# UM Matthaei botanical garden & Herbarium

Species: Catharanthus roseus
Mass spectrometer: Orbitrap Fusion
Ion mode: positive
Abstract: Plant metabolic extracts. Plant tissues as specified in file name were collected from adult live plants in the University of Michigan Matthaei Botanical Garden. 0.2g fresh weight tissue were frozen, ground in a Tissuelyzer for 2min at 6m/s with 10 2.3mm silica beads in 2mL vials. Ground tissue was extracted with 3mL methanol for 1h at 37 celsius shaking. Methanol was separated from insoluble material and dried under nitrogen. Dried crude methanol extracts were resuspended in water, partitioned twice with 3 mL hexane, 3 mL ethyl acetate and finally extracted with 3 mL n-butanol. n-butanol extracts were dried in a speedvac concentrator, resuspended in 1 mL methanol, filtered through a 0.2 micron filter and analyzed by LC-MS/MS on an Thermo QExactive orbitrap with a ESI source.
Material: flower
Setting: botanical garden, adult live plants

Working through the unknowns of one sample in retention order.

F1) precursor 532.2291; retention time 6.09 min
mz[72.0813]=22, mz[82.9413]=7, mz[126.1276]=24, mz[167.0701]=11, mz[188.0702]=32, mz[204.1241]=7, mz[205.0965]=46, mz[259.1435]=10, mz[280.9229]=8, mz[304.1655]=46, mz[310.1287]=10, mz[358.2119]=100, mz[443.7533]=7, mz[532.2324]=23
Tentative formulas, best first: C26H34N3O9+ 0.16. Fragments with one fitting formula: 126.1276 C8H16N+, 72.0813 C4H10N+.

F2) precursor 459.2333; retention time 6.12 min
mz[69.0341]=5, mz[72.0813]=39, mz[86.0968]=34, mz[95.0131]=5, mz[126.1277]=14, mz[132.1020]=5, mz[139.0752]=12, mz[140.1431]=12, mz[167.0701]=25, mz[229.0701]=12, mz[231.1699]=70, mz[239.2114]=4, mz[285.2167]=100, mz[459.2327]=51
Tentative formulas, best first: C21H35N2O9+ 0.88. Top candidate: [M+H]+ of C21H34N2O9. If C21H35N2O9+: main product ions: 285.2167 C15H29N2O3+, 239.2114 C14H27N2O+, 231.1699 C11H23N2O3+, 229.0701 C10H13O6+, 167.0701 C9H11O3+, 140.1431 C9H18N+, 139.0752 C8H11O2+, 132.1020 C6H14NO2+, 126.1277 C8H16N+, 95.0131 C5H3O2+, 86.0968 C5H12N+, 72.0813 C4H10N+, 69.0341 C4H5O+.

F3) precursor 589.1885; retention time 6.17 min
mz[75.9825]=6, mz[185.0419]=100 C6H10NaO5+, mz[203.0522]=12 C6H12NaO6+, mz[309.0728]=94 C16H14NaO5+, mz[383.1454]=47 C20H24NaO6+, mz[409.1246]=9 C21H22NaO7+, mz[465.4183]=8, mz[471.1235]=19 C22H24NaO10+, mz[545.1949]=14, mz[589.1878]=73 precursor
Best ion formula, uncertain: C27H34NaO13+.

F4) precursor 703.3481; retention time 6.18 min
mz[112.0757]=5 C6H10NO+, mz[144.0806]=75 C10H10N+, mz[255.1487]=41 C16H19N2O+, mz[283.1432]=7 C17H19N2O2+, mz[307.1426]=3, mz[339.1691]=3 C20H23N2O3+, mz[367.1612]=4 C16H23N4O6+, mz[390.1685]=4, mz[404.1851]=13 C25H26NO4+, mz[421.2126]=3, mz[498.2278]=5 C31H32NO5+, mz[515.2541]=8 C31H35N2O5+, mz[686.3182]=15, mz[703.3469]=100 precursor
Ion C42H47N4O6+, likely [M+H]+ of C42H46N4O6; structure open.
Chance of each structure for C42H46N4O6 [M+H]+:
- 0.08 CCC12C=CCN3CCC4(C(=C(C(=O)OC)C1)Nc1cc(O)c(C5C6OC6C67CCC8(Nc9ccccc9C89CCN5C69)C(C(=O)OC)C7)cc14)C32
- 0.06 Melosuavine E, CCC12C=CCN3CCC4(C(=Nc5cc(O)c(C6C=CC7(CC)CC(C(=O)OC)C8=Nc9c(O)cccc9C89CCN6C79)cc54)C(C(=O)OC)C1)C32
- 0.04 CCC12CC(C(=O)OC)=C3Nc4ccccc4C34CCN(C(c3ccc5c(c3)C36CCN7CC=CC8(CC3(C(=O)OC)C(O)(N5)C8C)C76)C3OC31)C42
- 0.82 none of these

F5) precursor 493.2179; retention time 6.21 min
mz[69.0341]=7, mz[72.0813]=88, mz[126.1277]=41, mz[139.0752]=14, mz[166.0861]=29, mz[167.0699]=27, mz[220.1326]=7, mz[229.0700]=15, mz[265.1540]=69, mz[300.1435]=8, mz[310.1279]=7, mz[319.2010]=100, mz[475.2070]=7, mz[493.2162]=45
Tentative formulas, best first: C24H33N2O9+ 0.58. Top candidate: [M+H]+ of C24H32N2O9. If C24H33N2O9+: main product ions: 475.2070 C24H31N2O8+, 319.2010 C18H27N2O3+, 310.1279 C15H20NO6+, 300.1435 C14H22NO6+, 265.1540 C14H21N2O3+, 229.0700 C10H13O6+, 220.1326 C13H18NO2+, 167.0699 C9H11O3+, 166.0861 C9H12NO2+, 139.0752 C8H11O2+, 126.1277 C8H16N+, 72.0813 C4H10N+, 69.0341 C4H5O+.

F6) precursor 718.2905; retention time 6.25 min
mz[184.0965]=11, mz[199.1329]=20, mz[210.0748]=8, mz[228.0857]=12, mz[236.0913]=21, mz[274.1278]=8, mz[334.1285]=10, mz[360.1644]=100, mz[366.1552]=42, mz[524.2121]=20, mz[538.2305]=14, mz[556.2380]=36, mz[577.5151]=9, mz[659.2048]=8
Tentative formulas, best first: C32H48NO17+ 0.72. Top candidate: [M+NH4]+ of C32H44O17. If C32H48NO17+: fragments: 556.2380 C26H38NO12+, 538.2305 C26H36NO11+, 524.2121 C25H34NO11+, 366.1552 C18H24NO7+, 360.1644 C16H26NO8+, 334.1285 C17H20NO6+, 274.1278 C12H20NO6+, 236.0913 C12H14NO4+, 228.0857 C10H14NO5+, 199.1329 C11H19O3+, 184.0965 C9H14NO3+. Precursor loses C6H10O5 to 556.2380.

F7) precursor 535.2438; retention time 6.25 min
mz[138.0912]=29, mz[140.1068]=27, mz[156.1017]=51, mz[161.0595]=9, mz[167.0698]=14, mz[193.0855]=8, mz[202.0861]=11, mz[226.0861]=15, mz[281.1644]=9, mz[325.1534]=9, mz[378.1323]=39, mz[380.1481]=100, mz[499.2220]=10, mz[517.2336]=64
Tentative formulas, best first: C30H35N2O7+ 0.65. Top candidate: [M+H]+ of C30H34N2O7. If C30H35N2O7+: peaks explained: 517.2336 C30H33N2O6+, 499.2220 C30H31N2O5+, 380.1481 C22H22NO5+, 378.1323 C22H20NO5+, 325.1534 C19H21N2O3+, 281.1644 C18H21N2O+, 226.0861 C14H12NO2+, 202.0861 C12H12NO2+, 193.0855 C11H13O3+, 167.0698 C9H11O3+, 161.0595 C10H9O2+, 156.1017 C8H14NO2+, 140.1068 C8H14NO+, 138.0912 C8H12NO+. Precursor loses H2O to 517.2336, 2 H2O to 499.2220.

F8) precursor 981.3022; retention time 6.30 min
mz[71.0497]=5 C4H7O+, mz[85.0288]=10 C4H5O2+, mz[151.0384]=25 C8H7O3+, mz[286.0814]=6, mz[287.0898]=6 C16H15O5+, mz[433.0913]=7 C24H17O8+, mz[447.0697]=19 C24H15O9+, mz[449.0854]=9 C24H17O9+, mz[461.0869]=7 C25H17O9+, mz[465.0811]=7 C24H17O10+, mz[581.1068]=10 C32H21O11+, mz[599.1172]=65 C32H23O12+, mz[655.1807]=8 C36H31O12+, mz[673.1898]=100 C36H33O13+
Best ion formula, uncertain: C48H53O22+. Another ion of the same compound would help confirm this.

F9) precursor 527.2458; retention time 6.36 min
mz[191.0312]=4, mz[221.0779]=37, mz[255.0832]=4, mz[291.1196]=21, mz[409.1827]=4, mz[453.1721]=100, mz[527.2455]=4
Best ion formula, uncertain: C26H39O11+. A better scan would help confirm this.

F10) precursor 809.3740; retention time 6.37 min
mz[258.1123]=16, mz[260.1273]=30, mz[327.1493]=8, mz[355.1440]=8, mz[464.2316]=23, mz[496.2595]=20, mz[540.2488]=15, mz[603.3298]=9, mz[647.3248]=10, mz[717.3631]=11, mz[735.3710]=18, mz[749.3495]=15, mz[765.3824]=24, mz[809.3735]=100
Precursor loses CO2 to 765.3824, C2H4O2 to 749.3495, C2H2O3 to 735.3710.

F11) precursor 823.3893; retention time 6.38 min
mz[124.0759]=4 C7H10NO+, mz[144.0806]=43 C10H10N+, mz[167.0698]=5 C9H11O3+, mz[222.1119]=11 C12H16NO3+, mz[228.1015]=6 C14H14NO2+, mz[255.1484]=24 C16H19N2O+, mz[272.1274]=5 C16H18NO3+, mz[279.1483]=6 C18H19N2O+, mz[307.1434]=7 C19H19N2O2+, mz[339.1699]=4 C20H23N2O3+, mz[367.1665]=5 C21H23N2O4+, mz[554.2644]=10 C33H36N3O5+, mz[763.3688]=27 C44H51N4O8+ (loss of C2H4O2), mz[823.3896]=100 precursor
Tentatively CCC1=CN(C=O)CCc2c([nH]c3ccccc23)C(C(=O)OC)(c2cc3c(cc2OC)N(C)C2C(O)(C(=O)OC)C(OC(C)=O)C4(CC)C=CCN5CCC32C54)CC(=O)C1 or a related isomer (C46H54N4O10, [M+H]+).
Chance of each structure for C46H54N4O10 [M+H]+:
- 0.21 CCC1=CN(C=O)CCc2c([nH]c3ccccc23)C(C(=O)OC)(c2cc3c(cc2OC)N(C)C2C(O)(C(=O)OC)C(OC(C)=O)C4(CC)C=CCN5CCC32C54)CC(=O)C1
- 0.07 CCC12OC1C1CN(CCc3c([nH]c4ccccc34)C(C(=O)OC)(c3cc4c(cc3OC)N(C)C3C(O)(C(=O)OC)C(OC(C)=O)C5(CC)C=CCN6CCC43C65)C1)C2=O
- 0.72 none of these

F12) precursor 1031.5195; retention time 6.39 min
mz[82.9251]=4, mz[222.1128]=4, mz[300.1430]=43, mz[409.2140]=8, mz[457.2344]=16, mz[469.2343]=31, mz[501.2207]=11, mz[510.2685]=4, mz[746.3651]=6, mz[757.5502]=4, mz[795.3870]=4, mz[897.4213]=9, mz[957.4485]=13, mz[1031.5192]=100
Best ion formula, uncertain: C51H81O21+. The selected precursor is its M+2 isotope peak.

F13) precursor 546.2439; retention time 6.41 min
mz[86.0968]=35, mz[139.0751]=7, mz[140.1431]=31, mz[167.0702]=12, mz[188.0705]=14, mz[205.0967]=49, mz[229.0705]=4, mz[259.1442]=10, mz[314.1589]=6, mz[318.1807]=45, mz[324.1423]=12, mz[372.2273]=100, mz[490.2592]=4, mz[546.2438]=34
Fragments with one fitting formula: 140.1431 C9H18N+, 86.0968 C5H12N+.

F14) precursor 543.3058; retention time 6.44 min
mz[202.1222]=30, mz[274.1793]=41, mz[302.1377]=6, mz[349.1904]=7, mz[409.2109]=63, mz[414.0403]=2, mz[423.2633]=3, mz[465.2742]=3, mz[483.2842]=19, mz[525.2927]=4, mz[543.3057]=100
Tentative formulas, best first: C30H43N2O7+ 0.63. If C30H43N2O7+: fragments: 483.2842 C28H39N2O5+, 465.2742 C28H37N2O4+, 423.2633 C26H35N2O3+, 409.2109 C24H29N2O4+, 349.1904 C22H25N2O2+, 302.1377 C17H20NO4+, 274.1793 C17H24NO2+, 202.1222 C13H16NO+. Precursor loses C2H4O2 to 483.2842.

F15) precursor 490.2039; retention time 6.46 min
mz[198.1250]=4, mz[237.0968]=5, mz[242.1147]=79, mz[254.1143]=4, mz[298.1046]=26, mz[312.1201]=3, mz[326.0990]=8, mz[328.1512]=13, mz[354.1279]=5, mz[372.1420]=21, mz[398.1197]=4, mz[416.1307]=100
Tentative formulas, best first: C23H33NNaO9+ 0.24. Precursor loses C6H10O5 to 328.1512.
